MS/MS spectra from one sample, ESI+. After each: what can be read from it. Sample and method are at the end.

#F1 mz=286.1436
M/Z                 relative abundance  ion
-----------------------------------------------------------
69.0706             33
91.0548             31
99.0081             41                  C4H3O3+
120.0811            158                 C8H10N+
130.0653            150                 C9H8N+
132.0808            49                  C9H10N+
134.0601            321                 C8H8NO+
144.0807            128                 C10H10N+
146.0599            48                  C9H8NO+
151.0393            35
156.0808            45                  C11H10N+
158.0603            65                  C10H8NO+
160.0757            88                  C10H10NO+
167.0340            57
176.0709            59                  C10H10NO2+
178.0504            37
184.0759            80                  C12H10NO+
188.0704            117                 C11H10NO2+
203.0342            95
204.0653            82                  C11H10NO3+
212.0706            184                 C13H10NO2+
230.0812            1000                C13H12NO3+
242.0812            37
256.0603            198
258.0759            32
270.0753            48
271.0832            98
286.1436            164                 C17H20NO3+ precursor
What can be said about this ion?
C17H20NO3+; most likely C17H19NO3 as [M+H]+. No structure assigned. CE 27.5.

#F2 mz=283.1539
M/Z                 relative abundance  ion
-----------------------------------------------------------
55.0551             251                 C4H7+
57.0345             173                 C3H5O+
67.0551             561                 C5H7+
69.0707             307                 C5H9+
79.0549             544                 C6H7+
81.0706             314                 C6H9+
83.0499             188                 C5H7O+
83.0861             180                 C6H11+
91.0549             268                 C7H7+
93.0705             544                 C7H9+
95.0496             157                 C6H7O+
95.0861             365                 C7H11+
97.0652             248                 C6H9O+
105.0701            139                 C8H9+
107.0496            248                 C7H7O+
107.0860            338                 C8H11+
109.1014            169                 C8H13+
111.0445            196                 C6H7O2+
117.0703            169                 C9H9+
119.0861            164                 C9H11+
121.1017            214                 C9H13+
135.1170            468                 C10H15+
145.1014            325                 C11H13+
163.1117            481                 C11H15O+
191.1067            214                 C12H15O2+
227.1280            396                 C12H19O4+
255.1593            546                 C14H23O4+
283.1538            1000                C15H23O5+ precursor
Best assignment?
C15H23O5+; most likely C15H22O5 as [M+H]+. No structure assigned. CE 27.5.

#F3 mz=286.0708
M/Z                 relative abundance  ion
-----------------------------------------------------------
170.0602            19                  C11H8NO+
182.0605            25                  C12H8NO+
187.0631            27                  C11H9NO2+•
197.0472            14
197.0837            26                  C13H11NO+•
198.0549            22                  C12H8NO2+
203.0340            25                  C11H7O4+
214.0499            18                  C12H8NO3+
215.0577            96                  C12H9NO3+•
216.0653            25                  C12H10NO3+
225.0784            155                 C14H11NO2+•
226.0499            77                  C13H8NO3+
227.0576            18                  C13H9NO3+•
228.0656            39                  C13H10NO3+
229.0366            23                  C12H7NO4+•
230.0809            38                  C13H12NO3+
240.0657            57                  C14H10NO3+
242.0448            19                  C13H8NO4+
243.0527            132                 C13H9NO4+•
244.0590            16
253.0733            135
254.0451            85                  C14H8NO4+
256.0608            44                  C14H10NO4+
258.0762            124                 C14H12NO4+
268.0604            41                  C15H10NO4+
271.0485            35                  C14H9NO5+•
271.0841            139
286.0712            1000                C15H12NO5+ precursor
Which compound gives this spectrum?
C15H12NO5+; most likely C15H11NO5 as [M+H]+. No structure assigned. CE 27.5.

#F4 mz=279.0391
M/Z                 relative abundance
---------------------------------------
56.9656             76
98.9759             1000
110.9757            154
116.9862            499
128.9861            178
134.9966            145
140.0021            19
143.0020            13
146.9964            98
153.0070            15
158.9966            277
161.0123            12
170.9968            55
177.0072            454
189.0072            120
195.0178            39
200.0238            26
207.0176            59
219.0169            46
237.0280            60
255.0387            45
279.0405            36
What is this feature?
Likely calcium adduct ion: CaC8H15O8+. CE 27.5.

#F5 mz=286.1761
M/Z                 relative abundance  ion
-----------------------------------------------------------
70.0659             330                 C4H8N+
71.0499             62                  C4H7O+
72.0816             99                  C4H10N+
81.0706             128                 C6H9+
83.0610             103                 C4H7N2+
84.0814             80                  C5H10N+
93.0453             55                  C5H5N2+
95.0609             166                 C5H7N2+
98.9759             56
109.0514            80
110.0716            1000                C5H8N3+
112.0760            99
112.0873            60                  C5H10N3+
116.0710            57                  C5H10NO2+
124.0396            303                 C6H6NO2+
126.0776            140
136.0619            78
137.0458            182
140.0707            61                  C7H10NO2+
154.0723            531
156.0769            134
163.1230            557                 C10H15N2+
190.1341            80                  C11H16N3+
208.1445            107                 C11H18N3O+
236.1388            87                  C12H18N3O2+
240.1706            79                  C12H22N3O2+
254.1500            216                 C12H20N3O3+
286.1759            752                 C13H24N3O4+ precursor
Which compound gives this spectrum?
C13H24N3O4+; most likely C13H23N3O4 as [M+H]+. No structure assigned. CE 27.5.

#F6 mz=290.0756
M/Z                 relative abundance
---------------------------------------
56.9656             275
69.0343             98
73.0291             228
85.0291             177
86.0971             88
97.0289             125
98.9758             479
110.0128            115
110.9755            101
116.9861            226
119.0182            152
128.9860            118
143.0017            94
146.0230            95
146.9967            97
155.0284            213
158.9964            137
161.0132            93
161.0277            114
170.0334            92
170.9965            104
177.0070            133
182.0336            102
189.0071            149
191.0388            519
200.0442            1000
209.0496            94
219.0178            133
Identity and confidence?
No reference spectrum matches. Formula: undetermined. Neutral losses: C6H12O6 to 110.0128. Small ions: 97.0289 C5H5O2+. CE 27.5.

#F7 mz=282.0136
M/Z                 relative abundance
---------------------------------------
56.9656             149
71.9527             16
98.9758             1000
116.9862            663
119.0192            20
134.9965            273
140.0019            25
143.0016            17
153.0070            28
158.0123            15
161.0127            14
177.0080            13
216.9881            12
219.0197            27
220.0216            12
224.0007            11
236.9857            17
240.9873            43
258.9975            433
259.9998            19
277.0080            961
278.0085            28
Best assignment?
Likely calcium adduct ion: CaC6H12NO9+. CE 27.5.

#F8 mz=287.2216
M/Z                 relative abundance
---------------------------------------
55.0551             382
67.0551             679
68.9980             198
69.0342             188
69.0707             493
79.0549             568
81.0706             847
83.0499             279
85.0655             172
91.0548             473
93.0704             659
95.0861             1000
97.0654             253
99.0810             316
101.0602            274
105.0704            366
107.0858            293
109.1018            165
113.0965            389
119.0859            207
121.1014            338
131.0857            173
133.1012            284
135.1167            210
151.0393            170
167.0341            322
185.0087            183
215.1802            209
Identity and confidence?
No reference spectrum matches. Formula: undetermined. Small ions: 113.0965 C7H13O+, 109.1018 C8H13+, 101.0602 C5H9O2+, 99.0810 C6H11O+, 97.0654 C6H9O+, 95.0861 C7H11+. CE 27.5.

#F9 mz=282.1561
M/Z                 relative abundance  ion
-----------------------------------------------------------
57.0344             16
69.0706             39
70.0661             22
72.0816             11
81.0340             14
84.0815             24
85.0291             15
86.0970             12
94.0405             12
95.0497             10
97.0654             17
105.0337            16
119.0354            16
120.0812            15
121.0287            132                 C7H5O2+
121.0843            10
136.0619            1000                C5H6N5+
137.0460            19
137.0659            17
148.0757            11
150.0775            263                 C6H8N5+
250.1301            231                 C11H16N5O2+
282.1560            482                 C12H20N5O3+ precursor
Which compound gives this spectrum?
Tentative composition C12H20N5O3+. CE 27.5.

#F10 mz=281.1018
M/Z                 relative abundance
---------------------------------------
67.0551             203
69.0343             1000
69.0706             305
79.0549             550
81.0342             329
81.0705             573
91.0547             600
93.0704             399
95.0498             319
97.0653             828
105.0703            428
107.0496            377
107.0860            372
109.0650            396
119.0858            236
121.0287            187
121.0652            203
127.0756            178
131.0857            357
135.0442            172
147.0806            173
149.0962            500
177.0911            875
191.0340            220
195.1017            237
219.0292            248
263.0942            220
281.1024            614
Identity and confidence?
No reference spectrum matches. Formula: undetermined. Neutral losses: C3H2O3 to 195.1017, C6H10O4 to 135.0442, C6H8O6 to 105.0703. Small ions: 149.0962 C10H13O+, 131.0857 C10H11+, 127.0756 C7H11O2+, 121.0652 C8H9O+, 119.0858 C9H11+, 109.0650 C7H9O+, 107.0860 C8H11+, 107.0496 C7H7O+, 105.0703 C8H9+, 97.0653 C6H9O+, 93.0704 C7H9+, 91.0547 C7H7+. Commonly read as 91.0547 (benzyl or tropylium), though other structures fit. CE 27.5.

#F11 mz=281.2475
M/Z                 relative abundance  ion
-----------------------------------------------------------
55.0552             688                 C4H7+
57.0706             389                 C4H9+
67.0551             783                 C5H7+
69.0707             971                 C5H9+
71.0862             295                 C5H11+
79.0548             259                 C6H7+
81.0706             1000                C6H9+
83.0863             767                 C6H11+
91.0548             267                 C7H7+
93.0703             361                 C7H9+
95.0861             968                 C7H11+
97.1018             597                 C7H13+
105.0703            320                 C8H9+
107.0858            333                 C8H11+
109.1015            477                 C8H13+
111.1171            302                 C8H15+
119.0856            309                 C9H11+
133.1011            353                 C10H13+
147.1171            180                 C11H15+
150.0770            181
155.0858            246
161.1328            210
169.1012            200
183.1168            185
197.1323            294
225.1644            158
245.2260            368                 C18H29+
263.2370            370                 C18H31O+
Identity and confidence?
The ion is C18H33O2+. Likely class: Fatty Acyls. CE 27.5.

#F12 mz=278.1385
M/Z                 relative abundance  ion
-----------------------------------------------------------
53.0395             48                  C4H5+
55.0551             24
59.0500             14
71.0499             35
81.0342             125                 C5H5O+
85.0654             85                  C5H9O+
107.0494            29
113.0600            1000                C6H9O2+
133.0523            42
147.0678            39
148.0757            266                 C9H10NO+
166.0864            172                 C9H12NO2+
233.1163            12
278.1389            42                  C15H20NO4+ precursor
Which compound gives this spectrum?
C15H20NO4+; most likely C15H19NO4 as [M+H]+. No structure assigned. CE 27.5.

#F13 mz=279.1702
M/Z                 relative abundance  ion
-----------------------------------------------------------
57.0708             28
70.0659             16
81.0707             11
86.0970             1000                C5H12N+
91.0547             12
93.0705             13
95.0859             10
103.0546            45                  C8H7+
105.0339            14
120.0810            779                 C8H10N+
132.1024            10
149.0233            161                 C8H5O3+
149.0738            29
166.0864            97                  C9H12NO2+
219.1014            10
233.1644            17
279.1704            60                  C15H23N2O3+ precursor
Which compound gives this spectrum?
Tentatively H-Leu-Phe-OH, CC(C)CC(N)C(=O)NC(Cc1ccccc1)C(=O)O or a related isomer (C15H22N2O3, [M+H]+). CE 27.5.
Candidates for C15H22N2O3 [M+H]+, with the chance of each: H-Leu-Phe-OH, CC(C)CC(N)C(=O)NC(Cc1ccccc1)C(=O)O: 52%; H-Ile-Phe, CCC(C)C(N)C(=O)NC(Cc1ccccc1)C(=O)O: 6%; something else: 42%

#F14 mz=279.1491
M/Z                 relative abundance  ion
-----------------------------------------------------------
95.0498             14
105.0340            153                 C7H5O+
117.0702            44                  C9H9+
136.0759            43                  C8H10NO+
143.0731            20
144.0809            1000                C10H10N+
149.0237            10
233.0840            15
236.1069            18
248.1073            23
279.1500            29                  C18H19N2O+ precursor
Identity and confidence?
[M+H]+ of C18H18N2O; best candidate, uncertain: N-[2-(1H-indol-3-yl)ethyl]-N-methylbenzamide, CN(CCc1c[nH]c2ccccc12)C(=O)c1ccccc1. CE 27.5.
Candidates for C18H18N2O [M+H]+, with the chance of each: N-[2-(1H-indol-3-yl)ethyl]-N-methylbenzamide, CN(CCc1c[nH]c2ccccc12)C(=O)c1ccccc1: 68%; something else: 32%

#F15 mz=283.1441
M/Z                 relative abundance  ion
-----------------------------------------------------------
53.0395             15
55.0187             52                  C3H3O+
58.0296             77                  C2H4NO+
67.0550             20
69.0707             11
79.0550             24
81.0706             20
91.0548             22
93.0705             16
95.0498             27
95.0861             23
103.0545            14
105.0339            665                 C7H5O+
105.0703            12
106.0656            99                  C7H8N+
107.0860            11
118.0654            32
119.0857            11
120.0810            40                  C8H10N+
121.0287            18
130.0653            585                 C9H8N+
136.0758            506                 C8H10NO+
145.1015            13
148.0757            1000                C9H10NO+
149.0792            19
163.1120            13
175.0390            17
190.0864            99                  C11H12NO2+
Which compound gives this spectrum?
C17H19N2O2+; most likely C17H18N2O2 as [M+H]+. No structure assigned. CE 27.5.

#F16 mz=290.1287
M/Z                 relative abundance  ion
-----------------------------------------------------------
57.0708             29
67.0549             13
70.0659             73                  C4H8N+
81.0704             19
84.0450             41                  C4H6NO+
88.0763             93
95.0859             17
102.0918            59
103.0548            11
104.0499            22
109.1015            12
117.0576            23
120.0445            16
130.0652            1000                C9H8N+
132.0443            29
144.0443            15
159.0552            17
161.0710            133                 C9H9N2O+
173.0705            12
198.0786            35
204.0370            13
206.0963            42                  C15H12N+
217.0891            23
228.2322            202
232.0995            55
233.1073            418                 C16H13N2+
247.0868            16
290.1287            880                 C18H16N3O+ precursor
What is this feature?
C18H16N3O+; most likely C18H15N3O as [M+H]+. No structure assigned. CE 27.5.

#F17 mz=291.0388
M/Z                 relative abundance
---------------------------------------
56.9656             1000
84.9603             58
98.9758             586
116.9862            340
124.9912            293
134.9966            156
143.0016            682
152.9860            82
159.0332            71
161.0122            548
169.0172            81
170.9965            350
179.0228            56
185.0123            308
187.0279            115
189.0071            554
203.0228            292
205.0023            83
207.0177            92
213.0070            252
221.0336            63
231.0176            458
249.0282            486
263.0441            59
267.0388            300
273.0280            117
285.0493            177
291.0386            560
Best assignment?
Likely calcium adduct ion: CaC9H15O8+. CE 27.5.

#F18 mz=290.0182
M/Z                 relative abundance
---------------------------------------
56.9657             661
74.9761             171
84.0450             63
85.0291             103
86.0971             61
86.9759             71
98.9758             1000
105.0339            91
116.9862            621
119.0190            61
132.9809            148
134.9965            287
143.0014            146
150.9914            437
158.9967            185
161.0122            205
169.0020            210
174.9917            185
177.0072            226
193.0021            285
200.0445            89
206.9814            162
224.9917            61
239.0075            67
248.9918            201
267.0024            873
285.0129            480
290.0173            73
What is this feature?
Likely calcium adduct ion: CaC8H12NO8+. CE 27.5.

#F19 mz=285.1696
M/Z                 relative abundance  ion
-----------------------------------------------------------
55.0551             186                 C4H7+
57.0344             339                 C3H5O+
67.0551             313                 C5H7+
69.0708             145                 C5H9+
79.0549             303                 C6H7+
81.0342             1000                C5H5O+
81.0705             394                 C6H9+
83.0497             134                 C5H7O+
83.0862             362                 C6H11+
85.0291             580                 C4H5O2+
91.0548             366                 C7H7+
93.0705             224                 C7H9+
95.0496             415                 C6H7O+
95.0860             186                 C7H11+
105.0703            273                 C8H9+
111.0809            200                 C7H11O+
119.0858            308                 C9H11+
121.1016            173                 C9H13+
129.0700            140                 C10H9+
131.0854            162                 C10H11+
147.1167            228                 C11H15+
157.1013            211                 C12H13+
175.0392            144
175.1118            251                 C12H15O+
193.1224            916                 C12H17O2+
211.1327            633                 C12H19O3+
271.0838            180
285.1684            537                 C15H25O5+ precursor
Which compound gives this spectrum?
C15H25O5+; most likely C15H24O5 as [M+H]+. No structure assigned. CE 27.5.
Candidates for C15H24O5 [M+H]+, with the chance of each: O=C(CCCCCCCc1ccco1)OCC(O)CO (in silico): 11%; CCC=CCC1C(=O)CCC1CC(=O)OCC(O)CO: 10%; something else: 79%

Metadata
Study organism: Citrus trifoliata
Mass spectrometer: Q Exactive
Title: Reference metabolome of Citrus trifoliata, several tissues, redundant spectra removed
